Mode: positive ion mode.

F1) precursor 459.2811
major: 72.0811 [C4H10N+]	86.0965 [C5H12N+]	144.0654 [C6H10NO3+]	162.0756 [C6H12NO4+]	171.1489 [C9H19N2O+]	173.1277 [C8H17N2O2+]	185.1644 [C10H21N2O+]	199.1434 [C10H19N2O2+]	213.1595 [C11H21N2O2+]	233.1129 [C9H17N2O5+]	247.1289 [C10H19N2O5+]	260.1602 [C11H22N3O4+]	261.1442 [C11H21N2O5+]	262.1472	298.2125 [C15H28N3O3+]	459.2809 [C21H39N4O7+ (precursor)]
minor: 70.0651 [C4H8N+]	84.0449	102.0549 [C4H8NO2+]	116.0711	129.1023	147.0755 [C5H11N2O3+]	163.0796	172.1520	199.1794	200.1465	201.1227 [C9H17N2O3+]	227.1756	259.1292	299.2158	300.1922	312.2286	326.2441	360.2135
What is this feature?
Best ion formula, uncertain: C21H39N4O7+. Estimated probability 0.67. Eluted at 2.1 min.

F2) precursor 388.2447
major: 70.0652 [C4H8N+]	72.0809 [C4H10N+]	86.0967 [C5H12N+]	143.1178 [C7H15N2O+]	144.0656 [C6H10NO3+]	157.1335 [C8H17N2O+]	162.0760 [C6H12NO4+]	171.1126 [C8H15N2O2+]	185.1287 [C9H17N2O2+]	199.1800 [C11H23N2O+]	203.1387 [C9H19N2O3+]	217.1545 [C10H21N2O3+]	227.1754 [C12H23N2O2+]	275.1599 [C12H23N2O5+]	284.1971 [C14H26N3O3+]	388.2442 [C18H34N3O6+ (precursor)]
minor: 84.0447	87.0999	129.1025 [C6H13N2O+]	163.0799	199.1435 [C10H19N2O2+]	200.1836	218.1579	228.1779	229.1542 [C11H21N2O3+]	230.1582	240.1348	263.1372	270.1815 [C13H24N3O3+]	285.1989
What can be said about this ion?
Best ion formula, uncertain: C18H34N3O6+. Estimated probability 0.57. Eluted at 2.2 min.

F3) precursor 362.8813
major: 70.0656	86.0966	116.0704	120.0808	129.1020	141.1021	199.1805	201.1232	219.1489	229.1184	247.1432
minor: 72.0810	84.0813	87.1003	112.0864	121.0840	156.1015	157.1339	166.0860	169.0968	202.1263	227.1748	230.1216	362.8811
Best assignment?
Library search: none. Formula: undetermined. Small ions: 157.1339 C8H17N2O+, 156.1015 C8H14NO2+, 141.1021 C7H13N2O+, 129.1020 C6H13N2O+, 120.0808 C8H10N+, 116.0704 C5H10NO2+, 112.0864 C5H10N3+, 86.0966 C5H12N+, 84.0813 C5H10N+, 72.0810 C4H10N+, 70.0656 C4H8N+. Commonly read as 120.0808 (phenylalanine immonium), 86.0966 (leucine or isoleucine immonium), 70.0656 (proline immonium), though other structures fit. Eluted at 2.2 min.

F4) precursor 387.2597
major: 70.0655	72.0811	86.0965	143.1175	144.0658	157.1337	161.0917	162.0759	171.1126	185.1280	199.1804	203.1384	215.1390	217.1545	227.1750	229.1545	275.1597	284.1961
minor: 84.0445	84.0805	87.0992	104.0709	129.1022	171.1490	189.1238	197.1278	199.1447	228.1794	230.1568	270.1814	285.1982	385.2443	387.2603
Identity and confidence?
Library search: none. Tentative formulas, best first: C18H35N4O5+ (100% of fragment height). Small ions: 171.1126 C8H15N2O2+, 161.0917 C6H13N2O3+, 157.1337 C8H17N2O+, 144.0658 C6H10NO3+, 143.1175 C7H15N2O+, 129.1022 C6H13N2O+, 104.0709 C4H10NO2+, 86.0965 C5H12N+, 84.0805 C5H10N+, 84.0445 C4H6NO+, 72.0811 C4H10N+, 70.0655 C4H8N+. Commonly read as 86.0965 (leucine or isoleucine immonium), 70.0655 (proline immonium), though other structures fit. Eluted at 2.2 min.

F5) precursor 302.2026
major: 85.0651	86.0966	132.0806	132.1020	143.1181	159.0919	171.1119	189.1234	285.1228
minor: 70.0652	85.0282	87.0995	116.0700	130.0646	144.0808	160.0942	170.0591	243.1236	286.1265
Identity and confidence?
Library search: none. Formula: undetermined. Small ions: 143.1181 C7H15N2O+, 86.0966 C5H12N+, 85.0651 C5H9O+, 85.0282 C4H5O2+, 70.0652 C4H8N+. Commonly read as 86.0966 (leucine or isoleucine immonium), though other structures fit. Eluted at 2.3 min.

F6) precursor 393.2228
major: 72.0806 [C4H10N+]	86.0966 [C5H12N+]	114.0916 [C6H12NO+]	120.0810 [C8H10N+]	128.1069 [C7H14NO+]	230.1395	231.1698 [C11H23N2O3+]	273.1807 [C13H25N2O4+]	274.1836	393.2230 [C17H33N2O8+ (precursor)]
minor: 70.0654 [C4H8N+]	100.1116 [C6H14N+]	116.0709 [C5H10NO2+]	129.1083	229.1187 [C10H17N2O4+]	309.1820	357.2029
What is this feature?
C17H33N2O8+; most likely C17H32N2O8 as [M+H]+. No structure assigned. Likely class: Carboxylic acids and derivatives. Estimated probability 0.86. Eluted at 2.3 min.

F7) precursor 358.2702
major: 70.0655 [C4H8N+]	86.0967 [C5H12N+]	199.1805 [C11H23N2O+]	227.1753 [C12H23N2O2+]	245.1863 [C12H25N2O3+]
minor: 72.0812 [C4H10N+]	84.0817	87.1001	102.0555 [C4H8NO2+]	116.0706 [C5H10NO2+]	120.0804 [C8H10N+]	129.1025 [C6H13N2O+]	200.1843	228.1784	358.2695 [C18H36N3O4+ (precursor)]
What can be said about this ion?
C18H36N3O4+; most likely C18H35N3O4 as [M+H]+. No structure assigned. Estimated probability 0.97. Eluted at 5.1 min.
Ranked candidates for C18H35N3O4 [M+H]+: Leu-leu-leu, CC(C)CC(N)C(=O)NC(CC(C)C)C(=O)NC(CC(C)C)C(=O)O (0.15); Ile-Ile-Ile, CCC(C)C(N)C(=O)NC(C(=O)NC(C(=O)O)C(C)CC)C(C)CC (0.04); something else (0.81)

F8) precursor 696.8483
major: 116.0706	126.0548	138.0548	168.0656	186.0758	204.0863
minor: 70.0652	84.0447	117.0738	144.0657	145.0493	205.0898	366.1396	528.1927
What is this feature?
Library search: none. Formula: undetermined. Small ions: 168.0656 C8H10NO3+, 144.0657 C6H10NO3+, 138.0548 C7H8NO2+, 126.0548 C6H8NO2+, 116.0706 C5H10NO2+. Eluted at 5.2 min.

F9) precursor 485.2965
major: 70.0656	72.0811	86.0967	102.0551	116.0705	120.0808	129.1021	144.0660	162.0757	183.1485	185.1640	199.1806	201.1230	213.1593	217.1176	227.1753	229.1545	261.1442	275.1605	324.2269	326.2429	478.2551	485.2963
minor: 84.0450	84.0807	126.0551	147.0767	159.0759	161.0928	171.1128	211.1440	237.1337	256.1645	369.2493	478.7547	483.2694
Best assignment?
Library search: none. Formula: undetermined. Small ions: 159.0759 C6H11N2O3+, 144.0660 C6H10NO3+, 129.1021 C6H13N2O+, 126.0551 C6H8NO2+, 120.0808 C8H10N+, 116.0705 C5H10NO2+, 102.0551 C4H8NO2+, 86.0967 C5H12N+, 84.0807 C5H10N+, 72.0811 C4H10N+, 70.0656 C4H8N+. Commonly read as 120.0808 (phenylalanine immonium), 86.0967 (leucine or isoleucine immonium), 70.0656 (proline immonium), though other structures fit. Eluted at 5.2 min.

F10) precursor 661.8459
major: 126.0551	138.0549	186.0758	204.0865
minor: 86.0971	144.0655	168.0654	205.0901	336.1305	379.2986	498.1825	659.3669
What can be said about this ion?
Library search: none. Formula: undetermined. Small ions: 168.0654 C8H10NO3+, 144.0655 C6H10NO3+, 138.0549 C7H8NO2+, 126.0551 C6H8NO2+. Eluted at 5.3 min.

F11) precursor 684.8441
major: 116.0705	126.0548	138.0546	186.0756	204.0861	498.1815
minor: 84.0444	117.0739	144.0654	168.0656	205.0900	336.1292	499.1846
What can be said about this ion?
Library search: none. Formula: undetermined. Small ions: 168.0656 C8H10NO3+, 144.0654 C6H10NO3+, 138.0546 C7H8NO2+, 126.0548 C6H8NO2+, 116.0705 C5H10NO2+. Eluted at 5.3 min.

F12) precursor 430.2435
major: 70.0656 [C4H8N+]	86.0968 [C5H12N+]	115.0388 [C5H7O3+]	116.0711 [C5H10NO2+]	120.0807 [C8H10N+]	123.1167 [C9H15+]	159.0653 [C7H11O4+]	213.1597	216.1230 [C10H18NO4+]	217.1546	430.2435 [C21H36NO8+ (precursor)]
minor: 72.0811 [C4H10N+]	81.0701 [C6H9+]	84.0811 [C5H10N+]	99.0440 [C5H7O2+]	102.0913 [C5H12NO+]	129.1026	143.1181	173.1283	185.1654	201.1228	217.1266	227.1762	229.1543	242.1393	263.1393	314.2081	318.1798	326.2448
Annotation?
Best ion formula, uncertain: C21H36NO8+. Estimated probability 0.58. Eluted at 5.4 min.
Ranked candidates for C21H35NO8 [M+H]+: CC1(C)CC(OC(=O)CCCC(=O)O)CC(C)(C)N1CCOC(=O)CCCC(=O)O (in silico) (0.14); something else (0.86)

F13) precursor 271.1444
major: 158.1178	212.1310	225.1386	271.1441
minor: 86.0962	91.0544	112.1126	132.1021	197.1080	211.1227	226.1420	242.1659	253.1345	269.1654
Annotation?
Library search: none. Tentative formulas, best first: C16H19N2O2+ (63% of fragment height). Top candidate: [M+H]+ of C16H18N2O2. If C16H19N2O2+: peaks explained: 225.1386 C15H17N2+, 211.1227 C14H15N2+, 132.1021 C6H14NO2+, 112.1126 C7H14N+, 91.0544 C7H7+, 86.0962 C5H12N+. Precursor loses H2O to 253.1345, CH2O2 to 225.1386, C2H4O2 to 211.1227. Eluted at 5.4 min.

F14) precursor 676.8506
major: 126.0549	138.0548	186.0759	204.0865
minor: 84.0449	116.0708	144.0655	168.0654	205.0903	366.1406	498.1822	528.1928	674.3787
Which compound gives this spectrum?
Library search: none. Formula: undetermined. Small ions: 168.0654 C8H10NO3+, 144.0655 C6H10NO3+, 138.0548 C7H8NO2+, 126.0549 C6H8NO2+, 116.0708 C5H10NO2+. Eluted at 5.4 min.

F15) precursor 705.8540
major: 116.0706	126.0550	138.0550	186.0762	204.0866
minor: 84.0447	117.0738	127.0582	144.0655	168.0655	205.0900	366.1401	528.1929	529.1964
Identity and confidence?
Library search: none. Formula: undetermined. Small ions: 168.0655 C8H10NO3+, 144.0655 C6H10NO3+, 138.0550 C7H8NO2+, 126.0550 C6H8NO2+, 116.0706 C5H10NO2+. Eluted at 5.4 min.

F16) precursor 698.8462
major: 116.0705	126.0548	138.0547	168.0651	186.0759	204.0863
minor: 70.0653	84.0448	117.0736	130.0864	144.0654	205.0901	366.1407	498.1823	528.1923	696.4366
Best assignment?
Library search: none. Formula: undetermined. Small ions: 168.0651 C8H10NO3+, 144.0654 C6H10NO3+, 138.0547 C7H8NO2+, 126.0548 C6H8NO2+, 116.0705 C5H10NO2+. Eluted at 5.4 min.

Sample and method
Organism or sample type: Melophlus (sponge)
Material: frozen sponge tissue
Setting: Guam
Method: C18 reversed phase, positive ESI, Bruker ImpactII Qq-TOF
Extract: dichloromethane-methanol (1:1)
Study: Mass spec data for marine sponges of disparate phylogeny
